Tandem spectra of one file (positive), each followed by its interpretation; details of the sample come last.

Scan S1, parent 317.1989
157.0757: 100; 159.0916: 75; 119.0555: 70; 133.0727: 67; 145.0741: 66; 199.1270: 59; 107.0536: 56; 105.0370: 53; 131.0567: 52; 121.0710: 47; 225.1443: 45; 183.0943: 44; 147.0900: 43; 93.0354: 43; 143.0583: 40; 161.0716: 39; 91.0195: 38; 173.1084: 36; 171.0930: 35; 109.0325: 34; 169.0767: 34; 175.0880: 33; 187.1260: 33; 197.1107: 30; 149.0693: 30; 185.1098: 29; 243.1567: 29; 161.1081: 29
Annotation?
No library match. No formula scored well. By mass alone: 169.0767 C11H9N2+, 157.0757 C10H9N2+. Observed at 3.2 min.

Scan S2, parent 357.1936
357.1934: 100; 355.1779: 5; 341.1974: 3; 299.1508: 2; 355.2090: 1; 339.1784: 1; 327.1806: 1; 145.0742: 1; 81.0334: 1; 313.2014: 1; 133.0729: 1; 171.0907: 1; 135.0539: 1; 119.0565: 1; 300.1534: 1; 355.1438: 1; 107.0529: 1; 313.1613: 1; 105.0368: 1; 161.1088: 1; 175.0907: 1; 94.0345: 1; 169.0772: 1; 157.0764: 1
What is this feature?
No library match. No formula scored well. By mass alone: 157.0764 C10H9N2+, 81.0334 C5H5O+. Observed at 3.2 min.

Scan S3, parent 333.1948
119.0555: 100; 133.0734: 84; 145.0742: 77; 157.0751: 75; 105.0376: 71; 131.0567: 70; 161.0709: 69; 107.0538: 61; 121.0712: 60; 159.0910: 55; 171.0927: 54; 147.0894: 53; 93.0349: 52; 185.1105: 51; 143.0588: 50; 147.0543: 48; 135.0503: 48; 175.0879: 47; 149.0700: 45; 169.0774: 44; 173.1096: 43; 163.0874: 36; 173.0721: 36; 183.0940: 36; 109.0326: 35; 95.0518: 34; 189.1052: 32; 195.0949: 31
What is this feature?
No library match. No formula scored well. Observed at 3.2 min.

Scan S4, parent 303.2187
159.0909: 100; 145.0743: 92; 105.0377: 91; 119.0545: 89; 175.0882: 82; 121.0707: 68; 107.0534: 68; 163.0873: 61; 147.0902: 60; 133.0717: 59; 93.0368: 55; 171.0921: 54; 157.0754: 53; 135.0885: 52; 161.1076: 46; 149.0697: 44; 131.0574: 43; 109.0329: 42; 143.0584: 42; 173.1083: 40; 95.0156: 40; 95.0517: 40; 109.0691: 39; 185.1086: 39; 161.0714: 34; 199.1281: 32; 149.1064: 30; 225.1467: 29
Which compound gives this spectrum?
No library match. No formula scored well. By mass alone: 171.0921 C11H11N2+, 161.1076 C10H13N2+. Observed at 3.3 min.

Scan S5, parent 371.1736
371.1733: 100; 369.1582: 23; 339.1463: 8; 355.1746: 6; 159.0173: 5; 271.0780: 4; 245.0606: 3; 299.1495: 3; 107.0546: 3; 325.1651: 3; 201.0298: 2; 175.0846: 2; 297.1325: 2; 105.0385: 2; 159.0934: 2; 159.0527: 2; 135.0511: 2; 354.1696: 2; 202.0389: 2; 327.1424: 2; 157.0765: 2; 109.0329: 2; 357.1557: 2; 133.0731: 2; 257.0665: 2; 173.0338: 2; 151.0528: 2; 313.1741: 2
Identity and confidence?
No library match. No formula scored well. Losses from the precursor: CH4O to 339.1463. By mass alone: 157.0765 C10H9N2+. Observed at 3.3 min.

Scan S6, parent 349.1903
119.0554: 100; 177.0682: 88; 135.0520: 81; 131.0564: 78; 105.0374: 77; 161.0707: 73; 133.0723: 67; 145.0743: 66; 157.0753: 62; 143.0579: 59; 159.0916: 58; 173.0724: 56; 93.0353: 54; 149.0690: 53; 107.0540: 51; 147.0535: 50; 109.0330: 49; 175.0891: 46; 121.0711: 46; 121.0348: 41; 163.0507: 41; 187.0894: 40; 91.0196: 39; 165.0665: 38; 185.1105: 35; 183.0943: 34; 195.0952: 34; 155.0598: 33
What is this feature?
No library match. No formula scored well. Observed at 3.3 min.

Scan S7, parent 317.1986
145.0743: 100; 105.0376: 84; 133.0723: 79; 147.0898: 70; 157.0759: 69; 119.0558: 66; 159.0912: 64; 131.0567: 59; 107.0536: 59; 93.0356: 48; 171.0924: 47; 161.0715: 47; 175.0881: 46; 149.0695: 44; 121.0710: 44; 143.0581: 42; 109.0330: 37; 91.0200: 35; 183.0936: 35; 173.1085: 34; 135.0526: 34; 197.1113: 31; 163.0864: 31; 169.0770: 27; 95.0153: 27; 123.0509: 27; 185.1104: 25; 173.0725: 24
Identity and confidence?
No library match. No formula scored well. By mass alone: 157.0759 C10H9N2+. Observed at 3.3 min.

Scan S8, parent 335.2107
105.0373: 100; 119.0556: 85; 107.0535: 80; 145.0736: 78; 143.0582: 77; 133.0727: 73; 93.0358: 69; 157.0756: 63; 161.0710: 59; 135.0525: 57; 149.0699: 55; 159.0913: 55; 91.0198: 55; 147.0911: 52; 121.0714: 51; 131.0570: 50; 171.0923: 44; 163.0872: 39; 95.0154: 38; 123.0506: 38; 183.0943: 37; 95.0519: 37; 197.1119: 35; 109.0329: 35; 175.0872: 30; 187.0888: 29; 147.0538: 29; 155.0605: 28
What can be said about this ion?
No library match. No formula scored well. By mass alone: 171.0923 C11H11N2+, 157.0756 C10H9N2+. Observed at 3.4 min.

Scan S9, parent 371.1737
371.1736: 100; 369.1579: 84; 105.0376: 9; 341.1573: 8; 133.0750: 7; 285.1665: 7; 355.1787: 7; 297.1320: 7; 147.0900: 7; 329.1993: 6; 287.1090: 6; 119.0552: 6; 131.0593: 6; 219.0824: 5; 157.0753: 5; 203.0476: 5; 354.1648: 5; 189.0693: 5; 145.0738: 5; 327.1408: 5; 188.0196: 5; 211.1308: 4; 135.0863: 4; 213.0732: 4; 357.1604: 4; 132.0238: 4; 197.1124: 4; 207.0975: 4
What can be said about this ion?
Tentative composition C22H22F3N2+. Observed at 3.4 min.

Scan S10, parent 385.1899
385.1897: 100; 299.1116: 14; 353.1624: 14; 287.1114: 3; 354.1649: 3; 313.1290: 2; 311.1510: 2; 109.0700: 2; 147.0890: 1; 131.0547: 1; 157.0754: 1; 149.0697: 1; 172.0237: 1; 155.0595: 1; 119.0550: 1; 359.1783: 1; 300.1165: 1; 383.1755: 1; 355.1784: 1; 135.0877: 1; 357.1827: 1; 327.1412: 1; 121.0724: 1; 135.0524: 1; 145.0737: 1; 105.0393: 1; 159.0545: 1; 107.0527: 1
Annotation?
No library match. No formula scored well. Losses from the precursor: CH4O to 353.1624. By mass alone: 157.0754 C10H9N2+. Observed at 3.4 min.

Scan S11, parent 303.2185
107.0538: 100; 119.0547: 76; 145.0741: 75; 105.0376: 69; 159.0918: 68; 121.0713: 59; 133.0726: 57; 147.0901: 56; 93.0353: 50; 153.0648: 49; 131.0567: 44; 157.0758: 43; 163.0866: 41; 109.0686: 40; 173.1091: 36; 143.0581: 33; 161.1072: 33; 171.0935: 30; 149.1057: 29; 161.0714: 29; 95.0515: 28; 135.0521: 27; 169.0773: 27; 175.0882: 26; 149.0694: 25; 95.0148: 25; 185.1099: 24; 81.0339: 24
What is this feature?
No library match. No formula scored well. By mass alone: 161.1072 C10H13N2+, 157.0758 C10H9N2+, 81.0339 C5H5O+. Observed at 3.4 min.

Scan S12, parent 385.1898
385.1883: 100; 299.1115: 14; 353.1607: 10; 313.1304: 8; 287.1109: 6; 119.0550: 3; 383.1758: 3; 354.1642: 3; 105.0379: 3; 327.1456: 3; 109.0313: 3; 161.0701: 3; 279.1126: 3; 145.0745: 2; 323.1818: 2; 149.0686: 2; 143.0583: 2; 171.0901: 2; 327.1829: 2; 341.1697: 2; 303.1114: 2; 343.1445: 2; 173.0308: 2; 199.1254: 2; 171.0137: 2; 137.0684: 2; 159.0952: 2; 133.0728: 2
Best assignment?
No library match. No formula scored well. Observed at 3.4 min.

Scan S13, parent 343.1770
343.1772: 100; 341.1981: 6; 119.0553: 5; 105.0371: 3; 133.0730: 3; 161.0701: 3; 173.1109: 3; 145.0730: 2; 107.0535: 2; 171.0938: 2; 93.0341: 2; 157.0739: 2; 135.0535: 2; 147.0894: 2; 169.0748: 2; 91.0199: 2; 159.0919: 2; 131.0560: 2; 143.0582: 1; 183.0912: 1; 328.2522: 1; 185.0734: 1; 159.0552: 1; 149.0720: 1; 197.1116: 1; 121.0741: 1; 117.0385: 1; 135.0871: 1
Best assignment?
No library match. No formula scored well. By mass alone: 93.0341 C6H5O+. Observed at 3.5 min.

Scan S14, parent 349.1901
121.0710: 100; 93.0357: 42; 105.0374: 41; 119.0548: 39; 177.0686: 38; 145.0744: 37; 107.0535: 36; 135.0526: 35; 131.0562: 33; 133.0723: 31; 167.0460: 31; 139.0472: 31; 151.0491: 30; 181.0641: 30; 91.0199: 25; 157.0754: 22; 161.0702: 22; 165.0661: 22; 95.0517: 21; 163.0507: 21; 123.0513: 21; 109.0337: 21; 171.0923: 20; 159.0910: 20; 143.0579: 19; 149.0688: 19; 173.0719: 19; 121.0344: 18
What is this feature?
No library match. No formula scored well. By mass alone: 157.0754 C10H9N2+. Observed at 3.5 min.

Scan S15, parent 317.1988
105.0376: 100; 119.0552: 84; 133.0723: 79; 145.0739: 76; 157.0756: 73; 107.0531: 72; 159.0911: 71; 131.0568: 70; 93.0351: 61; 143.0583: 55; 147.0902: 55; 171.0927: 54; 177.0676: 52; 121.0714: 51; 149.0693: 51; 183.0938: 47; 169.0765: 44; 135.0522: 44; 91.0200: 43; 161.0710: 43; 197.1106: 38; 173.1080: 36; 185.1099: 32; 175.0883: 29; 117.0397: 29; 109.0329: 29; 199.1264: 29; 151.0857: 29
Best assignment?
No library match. No formula scored well. By mass alone: 169.0765 C11H9N2+, 157.0756 C10H9N2+. Observed at 3.5 min.

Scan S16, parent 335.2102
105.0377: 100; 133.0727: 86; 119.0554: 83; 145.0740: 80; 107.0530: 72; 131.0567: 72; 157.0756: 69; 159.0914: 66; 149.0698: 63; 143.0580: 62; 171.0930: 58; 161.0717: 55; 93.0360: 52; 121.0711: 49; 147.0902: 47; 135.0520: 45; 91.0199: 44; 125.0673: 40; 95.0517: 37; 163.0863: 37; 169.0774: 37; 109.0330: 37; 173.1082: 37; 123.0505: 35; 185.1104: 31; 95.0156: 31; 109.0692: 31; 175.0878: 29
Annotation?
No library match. No formula scored well. By mass alone: 157.0756 C10H9N2+. Observed at 3.5 min.

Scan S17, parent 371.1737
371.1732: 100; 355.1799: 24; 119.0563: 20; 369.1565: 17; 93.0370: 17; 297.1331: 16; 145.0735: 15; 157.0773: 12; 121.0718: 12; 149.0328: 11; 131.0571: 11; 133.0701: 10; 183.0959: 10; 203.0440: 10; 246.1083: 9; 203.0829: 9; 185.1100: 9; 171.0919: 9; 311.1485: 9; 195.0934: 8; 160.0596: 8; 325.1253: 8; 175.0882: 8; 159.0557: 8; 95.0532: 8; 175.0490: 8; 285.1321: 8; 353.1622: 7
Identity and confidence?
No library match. No formula scored well. Losses from the precursor: H2O to 353.1622. By mass alone: 171.0919 C11H11N2+. Observed at 3.5 min.

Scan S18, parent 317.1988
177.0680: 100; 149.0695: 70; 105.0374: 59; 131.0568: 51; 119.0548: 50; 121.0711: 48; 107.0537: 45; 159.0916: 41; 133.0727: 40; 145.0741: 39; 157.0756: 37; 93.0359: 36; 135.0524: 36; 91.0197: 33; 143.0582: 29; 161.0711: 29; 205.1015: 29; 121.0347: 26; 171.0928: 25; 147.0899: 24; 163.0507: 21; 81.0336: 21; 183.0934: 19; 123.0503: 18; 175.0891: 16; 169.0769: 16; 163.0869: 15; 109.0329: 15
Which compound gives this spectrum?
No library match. No formula scored well. By mass alone: 157.0756 C10H9N2+, 81.0336 C5H5O+. Observed at 3.5 min.

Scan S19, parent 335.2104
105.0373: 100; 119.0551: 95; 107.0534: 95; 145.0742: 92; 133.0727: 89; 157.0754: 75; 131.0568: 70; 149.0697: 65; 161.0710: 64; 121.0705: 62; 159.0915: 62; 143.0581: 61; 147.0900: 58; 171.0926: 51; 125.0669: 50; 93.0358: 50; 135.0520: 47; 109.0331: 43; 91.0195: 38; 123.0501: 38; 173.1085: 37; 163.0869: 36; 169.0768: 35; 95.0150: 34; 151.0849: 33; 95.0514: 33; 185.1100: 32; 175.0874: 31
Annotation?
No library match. No formula scored well. By mass alone: 157.0754 C10H9N2+. Observed at 3.5 min.

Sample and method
Organism: Sarcophyton glaucum
MS platform: maXis
Preparation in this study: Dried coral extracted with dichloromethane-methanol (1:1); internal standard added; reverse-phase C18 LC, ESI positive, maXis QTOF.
Genotype: clade D
Material: soft coral tissue, dried
Method: C18 reverse phase, ESI positive, maXis
Latitude and longitude as deposited: 7.08 N, 134.26 E
Extract: dichloromethane-methanol (1:1)
Study: Sarcophyton coral samples from Palau
